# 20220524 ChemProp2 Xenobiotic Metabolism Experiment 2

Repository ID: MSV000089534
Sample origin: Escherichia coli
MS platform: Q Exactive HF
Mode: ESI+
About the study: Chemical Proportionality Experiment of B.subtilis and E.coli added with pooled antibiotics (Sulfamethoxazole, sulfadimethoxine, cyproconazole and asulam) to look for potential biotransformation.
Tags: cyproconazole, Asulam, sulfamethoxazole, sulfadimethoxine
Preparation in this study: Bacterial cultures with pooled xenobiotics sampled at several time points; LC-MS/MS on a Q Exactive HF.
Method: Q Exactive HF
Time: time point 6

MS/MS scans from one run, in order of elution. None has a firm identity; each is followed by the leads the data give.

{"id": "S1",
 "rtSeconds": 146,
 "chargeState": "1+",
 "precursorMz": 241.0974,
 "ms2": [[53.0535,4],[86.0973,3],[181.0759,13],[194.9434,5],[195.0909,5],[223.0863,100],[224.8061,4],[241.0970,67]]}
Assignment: Ion C14H13N2O2+, likely [M+H]+ of C14H12N2O2; structure open. Estimated probability 0.82.
Ranked candidates for C14H12N2O2 [M+H]+: O=C(O)CCc1nccc2c1[nH]c1ccccc12, p=0.15; not listed, p=0.85
Annotated peaks: 181.0759: C12H9N2+; 223.0863: C14H11N2O+; 241.0970: C14H13N2O2+ (precursor)

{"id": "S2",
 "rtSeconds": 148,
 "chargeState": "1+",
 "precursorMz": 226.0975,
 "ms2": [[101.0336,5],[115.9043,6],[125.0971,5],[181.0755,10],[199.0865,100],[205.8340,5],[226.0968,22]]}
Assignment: Ion C13H12N3O+, likely [M+H]+ of C13H11N3O; structure open. Estimated probability 0.81.
Annotated peaks: 181.0755: C12H9N2+; 199.0865: C12H11N2O+; 226.0968: C13H12N3O+ (precursor)

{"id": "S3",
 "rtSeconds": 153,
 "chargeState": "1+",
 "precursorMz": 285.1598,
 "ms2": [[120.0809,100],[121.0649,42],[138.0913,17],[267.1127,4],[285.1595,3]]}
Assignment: [M+H]+ of C17H20N2O2; best candidate, uncertain: 2-amino-N-[2-(4-hydroxyphenyl)ethyl]-3-phenylpropanamide, NC(Cc1ccccc1)C(=O)NCCc1ccc(O)cc1. Likely class: Carboxylic acids and derivatives. Estimated probability 0.63.
Ranked candidates for C17H20N2O2 [M+H]+: 2-amino-N-[2-(4-hydroxyphenyl)ethyl]-3-phenylpropanamide, NC(Cc1ccccc1)C(=O)NCCc1ccc(O)cc1, p=0.63; not listed, p=0.37
Annotated peaks: 120.0809: C8H10N+; 121.0649: C8H9O+; 138.0913: C8H12NO+; 285.1595: C17H21N2O2+ (precursor)

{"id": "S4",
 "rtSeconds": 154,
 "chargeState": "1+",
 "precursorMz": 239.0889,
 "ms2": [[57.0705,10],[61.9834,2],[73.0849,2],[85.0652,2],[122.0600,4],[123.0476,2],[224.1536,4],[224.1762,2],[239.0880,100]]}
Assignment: Tentative composition C10H16NaO5+. This ion alone may not settle the call.

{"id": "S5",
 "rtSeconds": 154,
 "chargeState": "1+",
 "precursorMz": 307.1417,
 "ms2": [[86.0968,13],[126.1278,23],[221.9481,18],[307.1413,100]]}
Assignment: [M+Na]+ of C17H20N2O2; best candidate, uncertain: 2-amino-N-[2-(4-hydroxyphenyl)ethyl]-3-phenylpropanamide, NC(Cc1ccccc1)C(=O)NCCc1ccc(O)cc1. Likely class: Carboxylic acids and derivatives. This ion alone may not settle the call. Estimated probability 0.57.
Annotated peaks: 86.0968: C5H12N+; 126.1278: C8H16N+; 307.1413: C17H20N2NaO2+ (precursor)

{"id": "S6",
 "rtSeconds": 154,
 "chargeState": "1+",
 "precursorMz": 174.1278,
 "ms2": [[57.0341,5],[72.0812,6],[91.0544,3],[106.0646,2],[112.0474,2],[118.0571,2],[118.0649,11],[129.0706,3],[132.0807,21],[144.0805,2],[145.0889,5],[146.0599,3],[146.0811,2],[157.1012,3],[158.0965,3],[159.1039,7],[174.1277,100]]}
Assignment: Likely 2,2,4-Trimethyl-1,2-dihydroquinoline, CC1=CC(C)(C)Nc2ccccc21 (C12H15N, [M+H]+). Estimated probability 0.74.
Ranked candidates for C12H15N [M+H]+: 2,2,4-Trimethyl-1,2-dihydroquinoline, CC1=CC(C)(C)Nc2ccccc21, p=0.74; not listed, p=0.26
Annotated peaks: 72.0812: C4H10N+; 91.0544: C7H7+; 106.0646: C7H8N+; 118.0649: C8H8N+; 129.0706: C10H9+; 132.0807: C9H10N+; 144.0805: C10H10N+; 145.0889: C10H11N+•; 157.1012: C12H13+; 158.0965: C11H12N+; 159.1039: C11H13N+•; 174.1277: C12H16N+ (precursor)

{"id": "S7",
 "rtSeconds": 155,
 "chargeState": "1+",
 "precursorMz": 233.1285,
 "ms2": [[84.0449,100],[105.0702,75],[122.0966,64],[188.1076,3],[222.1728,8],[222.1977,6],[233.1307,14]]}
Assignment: Likely 5-oxo-N-(2-phenylethyl)pyrrolidine-2-carboxamide, O=C1CCC(C(=O)NCCc2ccccc2)N1 (C13H16N2O2, [M+H]+). Likely class: Carboxylic acids and derivatives. Estimated probability 0.75.
Ranked candidates for C13H16N2O2 [M+H]+: 5-oxo-N-(2-phenylethyl)pyrrolidine-2-carboxamide, O=C1CCC(C(=O)NCCc2ccccc2)N1, p=0.75; not listed, p=0.25
Annotated peaks: 84.0449: C4H6NO+ from *C1CCC(=O)N1; 105.0702: C8H9+ from *CCc1ccccc1; 122.0966: C8H12N+ from *NCCc1ccccc1; 233.1307: C13H17N2O2+ (precursor)

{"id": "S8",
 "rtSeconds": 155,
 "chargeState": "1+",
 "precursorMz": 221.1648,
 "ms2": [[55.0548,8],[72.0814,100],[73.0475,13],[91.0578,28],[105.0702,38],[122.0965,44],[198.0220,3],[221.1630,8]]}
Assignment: Likely 2-amino-3-methyl-N-(2-phenylethyl)butanamide, CC(C)C(N)C(=O)NCCc1ccccc1 (C13H20N2O, [M+H]+). Likely class: Carboxylic acids and derivatives. Estimated probability 0.72.
Ranked candidates for C13H20N2O [M+H]+: 2-amino-3-methyl-N-(2-phenylethyl)butanamide, CC(C)C(N)C(=O)NCCc1ccccc1, p=0.72; not listed, p=0.28
Annotated peaks: 55.0548: C4H7+; 72.0814: C4H10N+ valine immonium; 105.0702: C8H9+ from *CCc1ccccc1; 122.0965: C8H12N+ from *NCCc1ccccc1; 221.1630: C13H21N2O+ (precursor)

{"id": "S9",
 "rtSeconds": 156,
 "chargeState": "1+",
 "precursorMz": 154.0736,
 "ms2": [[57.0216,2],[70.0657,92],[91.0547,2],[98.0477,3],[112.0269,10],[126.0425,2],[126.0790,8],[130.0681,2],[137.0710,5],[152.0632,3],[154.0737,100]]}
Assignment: Neutral losses: C3H6 to 112.0269. Small ions: 137.0710 C7H9N2O+. No formula scored well. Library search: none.

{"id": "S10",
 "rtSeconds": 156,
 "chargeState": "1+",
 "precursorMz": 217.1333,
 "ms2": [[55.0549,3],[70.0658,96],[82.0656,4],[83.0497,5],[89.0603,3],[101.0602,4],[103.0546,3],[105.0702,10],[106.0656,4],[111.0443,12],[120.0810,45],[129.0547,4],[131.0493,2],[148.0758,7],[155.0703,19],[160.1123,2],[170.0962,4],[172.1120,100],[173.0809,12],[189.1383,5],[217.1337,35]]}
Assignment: Ion C13H17N2O+, likely [M+H]+ of C13H16N2O; structure open. Estimated probability 0.76.
Annotated peaks: 70.0658: C4H8N+; 83.0497: C5H7O+; 105.0702: C8H9+; 106.0656: C7H8N+; 120.0810: C8H10N+; 148.0758: C9H10NO+; 172.1120: C12H14N+; 189.1383: C12H17N2+; 217.1337: C13H17N2O+ (precursor)

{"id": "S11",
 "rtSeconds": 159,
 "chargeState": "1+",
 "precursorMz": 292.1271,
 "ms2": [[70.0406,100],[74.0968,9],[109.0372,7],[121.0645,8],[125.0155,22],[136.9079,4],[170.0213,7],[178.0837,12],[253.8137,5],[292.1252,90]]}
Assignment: Small ions: 121.0645 C8H9O+, 74.0968 C4H12N+, 70.0406 C2H4N3+. No formula scored well. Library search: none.

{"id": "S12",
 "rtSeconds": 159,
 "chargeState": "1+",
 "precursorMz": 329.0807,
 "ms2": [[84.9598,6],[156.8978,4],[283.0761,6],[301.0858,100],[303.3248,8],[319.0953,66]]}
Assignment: Tentative composition C21H13O4+. Estimated probability 0.63.
Annotated peaks: 283.0761: C20H11O2+; 301.0858: C20H13O3+

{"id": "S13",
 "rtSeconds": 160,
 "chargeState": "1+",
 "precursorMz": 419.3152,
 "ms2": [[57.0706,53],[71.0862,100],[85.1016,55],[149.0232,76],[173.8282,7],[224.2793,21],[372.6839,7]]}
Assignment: Ion C26H43O4+, likely [M+H]+ of C26H42O4; structure open. Likely class: Benzene and substituted derivatives. Estimated probability 0.97.
Ranked candidates for C26H42O4 [M+H]+: Diisononyl phthalate, CC(C)CCCCCCOC(=O)c1ccccc1C(=O)OCCCCCCC(C)C, p=0.30; Bis(3,5,5-trimethylhexyl) phthalate, CC(CCOC(=O)c1ccccc1C(=O)OCCC(C)CC(C)(C)C)CC(C)(C)C, p=0.05; bis(2,4-dimethylheptyl) benzene-1,2-dicarboxylate, CCCC(C)CC(C)COC(=O)c1ccccc1C(=O)OCC(C)CC(C)CCC, p=0.03; not listed, p=0.62
Annotated peaks: 57.0706: C4H9+; 71.0862: C5H11+; 85.1016: C6H13+; 149.0232: C8H5O3+

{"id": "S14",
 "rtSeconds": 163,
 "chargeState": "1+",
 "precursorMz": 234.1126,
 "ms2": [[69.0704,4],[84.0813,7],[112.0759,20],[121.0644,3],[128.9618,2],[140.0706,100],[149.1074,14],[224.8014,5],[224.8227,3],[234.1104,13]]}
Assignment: Ion C13H16NO3+, likely [M+H]+ of C13H15NO3; structure open. Estimated probability 0.72.
Ranked candidates for C13H15NO3 [M+H]+: 1-(2-phenoxyethyl)piperidine-2,6-dione, O=C1CCCC(=O)N1CCOc1ccccc1, p=0.17; not listed, p=0.83
Annotated peaks: 84.0813: C5H10N+; 112.0759: C6H10NO+; 140.0706: C7H10NO2+; 234.1104: C13H16NO3+ (precursor)

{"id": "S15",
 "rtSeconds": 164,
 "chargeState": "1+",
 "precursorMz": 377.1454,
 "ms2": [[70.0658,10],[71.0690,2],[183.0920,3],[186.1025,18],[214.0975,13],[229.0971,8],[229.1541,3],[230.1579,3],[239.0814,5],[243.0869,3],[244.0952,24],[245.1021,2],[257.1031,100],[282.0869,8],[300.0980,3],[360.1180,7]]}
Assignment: Likely Riboflavin, Cc1cc2nc3c(=O)[nH]c(=O)nc-3n(CC(O)C(O)C(O)CO)c2cc1C (C17H20N4O6, [M+H]+). Likely class: Pteridines and derivatives. Estimated probability 0.81.
Ranked candidates for C17H20N4O6 [M+H]+: Riboflavin, Cc1cc2nc3c(=O)[nH]c(=O)nc-3n(CC(O)C(O)C(O)CO)c2cc1C, p=0.81; not listed, p=0.19
Annotated peaks: 70.0658: C4H8N+; 186.1025: C11H12N3+; 214.0975: C12H12N3O+; 229.0971: C13H13N2O2+; 239.0814: C14H11N2O2+; 282.0869: C15H12N3O3+

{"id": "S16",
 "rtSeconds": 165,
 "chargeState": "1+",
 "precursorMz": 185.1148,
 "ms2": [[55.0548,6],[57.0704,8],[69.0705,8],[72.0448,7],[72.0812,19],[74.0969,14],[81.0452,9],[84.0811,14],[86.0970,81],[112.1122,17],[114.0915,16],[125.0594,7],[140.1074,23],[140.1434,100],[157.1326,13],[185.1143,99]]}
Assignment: Small ions: 140.1074 C8H14NO+, 125.0594 C7H9O2+, 114.0915 C6H12NO+, 112.1122 C7H14N+, 74.0969 C4H12N+, 57.0704 C4H9+. No formula scored well. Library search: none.
